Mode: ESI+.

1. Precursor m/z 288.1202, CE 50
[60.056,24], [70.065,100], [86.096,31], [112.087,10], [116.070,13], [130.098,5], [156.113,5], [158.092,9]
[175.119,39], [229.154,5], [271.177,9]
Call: Tentatively methionylhistidine, CSCCC(N)C(=O)NC(Cc1cnc[nH]1)C(=O)O or a related isomer (C11H18N4O3S, [M+H]+). The selected precursor is its M+1 isotope peak. The spectrum may be mixed. It comes off at 10.8 min.

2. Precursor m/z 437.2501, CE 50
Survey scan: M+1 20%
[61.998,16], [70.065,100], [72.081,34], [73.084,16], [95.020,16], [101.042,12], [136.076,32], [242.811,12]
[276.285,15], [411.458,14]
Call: Tentatively Tyr-Val-Arg, CC(C)C(NC(=O)C(N)Cc1ccc(O)cc1)C(=O)NC(CCCN=C(N)N)C(=O)O or a related isomer (C20H32N6O5, [M+H]+). A better scan would help confirm this. It comes off at 10.8 min.
Peaks:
- 70.065 C4H8N+
- 72.081 C4H10N+
- 136.076 C8H10NO+
Chance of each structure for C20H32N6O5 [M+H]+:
- 22% Tyr-Val-Arg, CC(C)C(NC(=O)C(N)Cc1ccc(O)cc1)C(=O)NC(CCCN=C(N)N)C(=O)O
- 78% none of these

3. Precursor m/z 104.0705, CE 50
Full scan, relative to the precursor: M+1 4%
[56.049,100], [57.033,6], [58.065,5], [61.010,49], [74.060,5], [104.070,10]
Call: Ion C4H10NO2+, likely [M+H]+ of C4H9NO2; structure open. It comes off at 10.8 min.
Peaks:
- 56.049 C3H6N+ (loss of CH4O2)
- 57.033 C3H5O+ (loss of CH5NO)
- 58.065 C3H8N+ (loss of CH2O2)
- 74.060 C3H8NO+ (loss of CH2O)
- 104.070 C4H10NO2+ (precursor)
Chance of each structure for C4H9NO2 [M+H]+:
- 11% (3-aminooxetan-3-yl)methanol, NC1(CO)COC1
- 89% none of these

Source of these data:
Organism: Escherichia coli
Instrument: Thermo Orbitrap Exploris 240
Strain: clinical isolate
Dose: 4x MIC
Time: 4 h
Material: culture supernatant
Study: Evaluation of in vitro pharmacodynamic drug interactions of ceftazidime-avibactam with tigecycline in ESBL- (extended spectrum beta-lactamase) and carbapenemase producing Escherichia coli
